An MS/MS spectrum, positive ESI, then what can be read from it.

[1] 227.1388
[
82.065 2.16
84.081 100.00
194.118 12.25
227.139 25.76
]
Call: Likely formula C11H18N2O3 ([M+H]+, ion C11H19N2O3+). Likely class: Carboxylic acids and derivatives. Estimated probability 0.90.
Chance of each structure for C11H18N2O3 [M+H]+: CC1OC(=O)CC1NC(=O)C1CCCN1C (0.12); CC1(O)CC(NN2CCCCC2)=C(O)C1=O (0.04); other (0.84)
